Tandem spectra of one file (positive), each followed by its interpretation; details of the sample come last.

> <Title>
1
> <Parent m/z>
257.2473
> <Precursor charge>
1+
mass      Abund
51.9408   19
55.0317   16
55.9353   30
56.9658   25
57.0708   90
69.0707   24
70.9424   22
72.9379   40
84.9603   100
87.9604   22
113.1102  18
C16H33O2+; most likely C16H32O2 as [M+H]+. No structure assigned. Much of the strong signal is not assigned to this ion. Observed at 0.3 min. Energy setting: 60.

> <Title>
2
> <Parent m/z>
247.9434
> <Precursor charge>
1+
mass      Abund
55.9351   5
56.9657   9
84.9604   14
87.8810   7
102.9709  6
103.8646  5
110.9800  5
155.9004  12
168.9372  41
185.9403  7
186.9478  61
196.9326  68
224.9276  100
Likely inorganic or metal-containing ion. Confidence 0.80. Observed at 0.8 min. Energy setting: 60.

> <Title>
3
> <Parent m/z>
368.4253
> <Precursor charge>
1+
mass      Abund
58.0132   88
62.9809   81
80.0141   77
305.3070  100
Tentative composition C25H54N+. Much of the strong signal is not assigned to this ion. Observed at 0.9 min. Energy setting: 60.

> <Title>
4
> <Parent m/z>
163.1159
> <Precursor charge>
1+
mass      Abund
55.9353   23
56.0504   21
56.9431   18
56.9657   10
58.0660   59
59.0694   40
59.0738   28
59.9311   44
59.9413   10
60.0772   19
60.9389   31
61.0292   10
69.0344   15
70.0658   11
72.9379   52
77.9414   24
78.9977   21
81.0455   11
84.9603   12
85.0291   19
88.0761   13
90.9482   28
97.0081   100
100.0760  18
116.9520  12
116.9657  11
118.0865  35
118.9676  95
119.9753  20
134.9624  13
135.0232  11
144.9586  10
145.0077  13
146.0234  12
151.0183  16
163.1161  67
Tentative composition C7H16NO3+. What was isolated is the M+1 isotope of that ion. The spectrum may be mixed. Observed at 1.7 min. Energy setting: 60.

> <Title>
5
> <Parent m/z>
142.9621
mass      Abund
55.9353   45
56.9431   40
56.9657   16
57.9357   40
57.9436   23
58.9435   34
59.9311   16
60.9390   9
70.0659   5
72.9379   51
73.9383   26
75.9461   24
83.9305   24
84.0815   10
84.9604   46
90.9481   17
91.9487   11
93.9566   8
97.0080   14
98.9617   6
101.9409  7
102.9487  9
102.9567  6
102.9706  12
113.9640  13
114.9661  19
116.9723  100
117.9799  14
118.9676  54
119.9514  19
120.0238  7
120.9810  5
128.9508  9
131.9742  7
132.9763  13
Likely inorganic or metal-containing ion. Confidence 0.80. The spectrum may be mixed. Observed at 2.1 min. Energy setting: 60.

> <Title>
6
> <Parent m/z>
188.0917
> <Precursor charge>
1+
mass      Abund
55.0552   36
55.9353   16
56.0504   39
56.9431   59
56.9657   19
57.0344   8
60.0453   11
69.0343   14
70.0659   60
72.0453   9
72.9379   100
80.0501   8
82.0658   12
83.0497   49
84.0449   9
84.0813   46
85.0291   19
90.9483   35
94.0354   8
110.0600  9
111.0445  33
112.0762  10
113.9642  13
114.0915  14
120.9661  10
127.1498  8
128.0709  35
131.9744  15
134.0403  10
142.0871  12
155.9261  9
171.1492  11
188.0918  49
C8H14NO4+; most likely C8H13NO4 as [M+H]+. No structure assigned. Likely class: Carboxylic acids and derivatives. A better scan would help confirm this. Confidence 0.79. Observed at 2.2 min. Energy setting: 60.
Fragment ions: 55.0552 C4H7+ | 56.0504 C3H6N+ | 57.0344 C3H5O+ | 60.0453 C2H6NO+ | 69.0343 C4H5O+ | 70.0659 C4H8N+ | 72.0453 C3H6NO+ | 80.0501 C5H6N+ | 82.0658 C5H8N+ | 83.0497 C5H7O+ | 84.0449 C4H6NO+ | 84.0813 C5H10N+ | 85.0291 C4H5O2+ | 110.0600 C6H8NO+ | 111.0445 C6H7O2+ | 112.0762 C6H10NO+ | 114.0915 C6H12NO+ | 128.0709 C6H10NO2+ | 142.0871 C7H12NO2+ | 188.0918 C8H14NO4+ (precursor)

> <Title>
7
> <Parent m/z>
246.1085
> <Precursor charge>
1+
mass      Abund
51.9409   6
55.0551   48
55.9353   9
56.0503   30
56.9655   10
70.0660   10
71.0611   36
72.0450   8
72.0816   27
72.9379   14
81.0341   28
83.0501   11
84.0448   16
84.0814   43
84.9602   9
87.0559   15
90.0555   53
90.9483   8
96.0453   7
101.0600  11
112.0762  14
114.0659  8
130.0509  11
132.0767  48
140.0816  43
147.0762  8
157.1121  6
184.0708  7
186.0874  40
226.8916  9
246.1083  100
Losses from the precursor: C2H4O2 to 186.0874. Fragments with one fitting formula: 130.0509 C5H8NO3+, 112.0762 C6H10NO+, 101.0600 C5H9O2+, 96.0453 C5H6NO+, 90.0555 C3H8NO2+, 87.0559 C3H7N2O+, 84.0814 C5H10N+, 84.0448 C4H6NO+, 81.0341 C5H5O+, 72.0450 C3H6NO+, 71.0611 C3H7N2+. Commonly read as 84.0814 (lysine or pipecolate immonium), 84.0448 (glutamate or glutamine fragment), though other structures fit. The spectrum may be mixed. Observed at 2.4 min. Energy setting: 60.

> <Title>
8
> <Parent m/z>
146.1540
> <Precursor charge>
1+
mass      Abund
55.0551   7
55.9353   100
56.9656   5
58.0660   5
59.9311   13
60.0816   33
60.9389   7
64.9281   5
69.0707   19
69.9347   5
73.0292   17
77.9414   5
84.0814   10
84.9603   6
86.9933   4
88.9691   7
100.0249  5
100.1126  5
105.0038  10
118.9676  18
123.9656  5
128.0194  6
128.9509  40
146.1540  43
Tentative composition C8H20NO+. Much of the strong signal is not assigned to this ion. Observed at 2.5 min. Energy setting: 60.

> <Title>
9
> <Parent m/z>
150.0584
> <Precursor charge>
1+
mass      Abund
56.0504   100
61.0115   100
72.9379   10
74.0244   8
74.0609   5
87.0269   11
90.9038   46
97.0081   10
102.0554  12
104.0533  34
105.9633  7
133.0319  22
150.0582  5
Likely Methionine, CSCCC(N)C(=O)O (C5H11NO2S, [M+H]+). Likely class: Carboxylic acids and derivatives. Confidence 0.89. Observed at 2.6 min. Energy setting: 60.
Fragment ions: 56.0504 C3H6N+ | 61.0115 C2H5S+ | 74.0244 C2H4NO2+ | 74.0609 C3H8NO+ | 87.0269 C4H7S+ | 102.0554 C4H8NO2+ | 104.0533 C4H10NS+ | 133.0319 C5H9O2S+ | 150.0582 C5H12NO2S+ (precursor)
Chance of each structure for C5H11NO2S [M+H]+: Methionine, CSCCC(N)C(=O)O (0.89) | not listed (0.11)

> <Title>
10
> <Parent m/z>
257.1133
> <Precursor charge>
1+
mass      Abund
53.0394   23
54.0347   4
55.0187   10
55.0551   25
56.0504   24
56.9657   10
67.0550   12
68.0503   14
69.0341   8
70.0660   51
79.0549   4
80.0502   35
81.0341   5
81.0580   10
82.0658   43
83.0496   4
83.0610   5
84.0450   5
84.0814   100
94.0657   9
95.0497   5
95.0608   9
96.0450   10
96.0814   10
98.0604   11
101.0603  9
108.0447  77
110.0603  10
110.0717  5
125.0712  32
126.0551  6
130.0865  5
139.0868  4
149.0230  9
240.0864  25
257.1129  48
Tentative composition C11H17N2O5+. Confidence 0.83. Observed at 2.9 min. Energy setting: 60.
Fragment ions: 53.0394 C4H5+ | 54.0347 C3H4N+ | 55.0187 C3H3O+ | 55.0551 C4H7+ | 56.0504 C3H6N+ | 67.0550 C5H7+ | 68.0503 C4H6N+ | 69.0341 C4H5O+ | 70.0660 C4H8N+ | 79.0549 C6H7+ | 80.0502 C5H6N+ | 81.0341 C5H5O+ | 82.0658 C5H8N+ | 83.0496 C5H7O+ | 83.0610 C4H7N2+ | 84.0450 C4H6NO+ | 84.0814 C5H10N+ | 94.0657 C6H8N+ | 95.0497 C6H7O+ | 95.0608 C5H7N2+ | 96.0450 C5H6NO+ | 96.0814 C6H10N+ | 98.0604 C5H8NO+ | 101.0603 C5H9O2+ | 108.0447 C6H6NO+ | 110.0603 C6H8NO+ | 125.0712 C6H9N2O+ | 126.0551 C6H8NO2+ | 130.0865 C6H12NO2+ | 139.0868 C7H11N2O+ | 257.1129 C11H17N2O5+ (precursor)
Chance of each structure for C11H16N2O5 [M+H]+: 1-(beta-Ribofuranosyl)-1,4-dihydronicotinamide, NC(=O)C1=CN(C2OC(CO)C(O)C2O)C=CC1 (0.40) | NC(=O)C1=CN(C2OC(CO)C(O)C2O)CC=C1 (0.07) | Cc1cc(C)c(=O)n(C2OC(CO)C(O)C2O)n1 (in silico) (0.04) | not listed (0.49)

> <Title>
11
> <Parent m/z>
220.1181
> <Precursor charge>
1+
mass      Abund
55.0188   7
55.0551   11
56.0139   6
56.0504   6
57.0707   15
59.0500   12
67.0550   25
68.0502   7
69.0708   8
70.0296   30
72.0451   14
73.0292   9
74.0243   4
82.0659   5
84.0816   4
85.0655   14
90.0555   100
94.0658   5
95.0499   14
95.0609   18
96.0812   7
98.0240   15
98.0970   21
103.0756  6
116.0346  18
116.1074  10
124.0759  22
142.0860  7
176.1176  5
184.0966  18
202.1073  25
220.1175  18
Likely pantothenic acid, CC(C)(CO)C(O)C(=O)NCCC(=O)O (C9H17NO5, [M+H]+). Confidence 0.84. Observed at 3.0 min. Energy setting: 60.
Fragment ions: 55.0188 C3H3O+ | 55.0551 C4H7+ | 56.0139 C2H2NO+ | 56.0504 C3H6N+ | 57.0707 C4H9+ | 59.0500 C3H7O+ | 67.0550 C5H7+ | 68.0502 C4H6N+ | 69.0708 C5H9+ | 70.0296 C3H4NO+ | 72.0451 C3H6NO+ | 73.0292 C3H5O2+ | 74.0243 C2H4NO2+ | 82.0659 C5H8N+ | 84.0816 C5H10N+ | 85.0655 C5H9O+ | 90.0555 C3H8NO2+ | 94.0658 C6H8N+ | 95.0499 C6H7O+ | 96.0812 C6H10N+ | 98.0240 C4H4NO2+ | 98.0970 C6H12N+ | 103.0756 C5H11O2+ from *C(O)C(C)(C)CO | 116.0346 C4H6NO3+ from *C(=O)NCCC(=O)O | 116.1074 C6H14NO+ | 124.0759 C7H10NO+ | 142.0860 C7H12NO2+ | 220.1175 C9H18NO5+ (precursor)
Chance of each structure for C9H17NO5 [M+H]+: pantothenic acid, CC(C)(CO)C(O)C(=O)NCCC(=O)O (0.84) | not listed (0.16)

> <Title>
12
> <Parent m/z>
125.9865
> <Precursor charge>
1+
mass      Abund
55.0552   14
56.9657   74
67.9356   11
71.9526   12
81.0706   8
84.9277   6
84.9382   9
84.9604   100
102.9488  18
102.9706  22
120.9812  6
Likely inorganic or metal-containing ion. Confidence 0.80. Observed at 3.4 min. Energy setting: 60.

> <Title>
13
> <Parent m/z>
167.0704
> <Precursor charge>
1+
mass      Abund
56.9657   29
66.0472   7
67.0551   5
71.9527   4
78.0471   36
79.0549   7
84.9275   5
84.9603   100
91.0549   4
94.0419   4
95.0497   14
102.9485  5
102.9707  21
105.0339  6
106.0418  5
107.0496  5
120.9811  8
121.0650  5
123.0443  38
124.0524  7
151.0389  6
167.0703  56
Composition C9H11O3+; not identified further. Much of the strong signal is not assigned to this ion. Observed at 3.9 min. Energy setting: 60.

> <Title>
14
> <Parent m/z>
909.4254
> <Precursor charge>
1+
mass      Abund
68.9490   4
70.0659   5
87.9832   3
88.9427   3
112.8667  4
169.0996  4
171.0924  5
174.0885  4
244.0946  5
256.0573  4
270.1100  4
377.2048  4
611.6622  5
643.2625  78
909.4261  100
Fragments with one fitting formula: 171.0924 C11H11N2+, 70.0659 C4H8N+. Observed at 4.0 min. Energy setting: 60.

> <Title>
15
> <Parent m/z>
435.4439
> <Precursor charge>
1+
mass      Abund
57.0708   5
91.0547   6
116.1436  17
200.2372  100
Fragments with one fitting formula: 116.1436 C7H18N+, 91.0547 C7H7+. Observed at 4.3 min. Energy setting: 60.

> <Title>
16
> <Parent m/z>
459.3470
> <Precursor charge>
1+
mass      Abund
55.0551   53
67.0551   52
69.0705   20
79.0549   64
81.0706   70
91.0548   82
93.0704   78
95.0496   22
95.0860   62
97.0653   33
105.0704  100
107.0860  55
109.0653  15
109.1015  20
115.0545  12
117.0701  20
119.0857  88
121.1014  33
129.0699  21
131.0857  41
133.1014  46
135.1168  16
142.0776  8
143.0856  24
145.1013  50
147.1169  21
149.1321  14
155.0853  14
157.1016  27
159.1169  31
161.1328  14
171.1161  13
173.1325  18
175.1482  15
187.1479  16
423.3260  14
C29H47O4+; most likely C29H46O4 as [M+H]+. No structure assigned. Likely class: Prenol lipids. Confidence 0.88. Observed at 5.2 min. Energy setting: 60.
Fragment ions: 55.0551 C4H7+ | 67.0551 C5H7+ | 69.0705 C5H9+ | 79.0549 C6H7+ | 81.0706 C6H9+ | 91.0548 C7H7+ | 93.0704 C7H9+ | 95.0496 C6H7O+ | 95.0860 C7H11+ | 97.0653 C6H9O+ | 105.0704 C8H9+ | 107.0860 C8H11+ | 109.0653 C7H9O+ | 109.1015 C8H13+ | 115.0545 C9H7+ | 117.0701 C9H9+ | 119.0857 C9H11+ | 121.1014 C9H13+ | 129.0699 C10H9+ | 131.0857 C10H11+ | 133.1014 C10H13+ | 135.1168 C10H15+ | 143.0856 C11H11+ | 145.1013 C11H13+ | 147.1169 C11H15+ | 155.0853 C12H11+ | 157.1016 C12H13+ | 159.1169 C12H15+ | 161.1328 C12H17+ | 173.1325 C13H17+ | 175.1482 C13H19+

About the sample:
Source: Rattus norvegicus
Instrument: Thermo Q Exactive Orbitrap
Dose: 0.07875 g/kg body weight
Health: CCl4-induced liver fibrosis
Time: 2 weeks
Treatment: Rhododendron molle extract
Material: feces
Run details: concentration: 0.07875g/kg (body weight)
Title: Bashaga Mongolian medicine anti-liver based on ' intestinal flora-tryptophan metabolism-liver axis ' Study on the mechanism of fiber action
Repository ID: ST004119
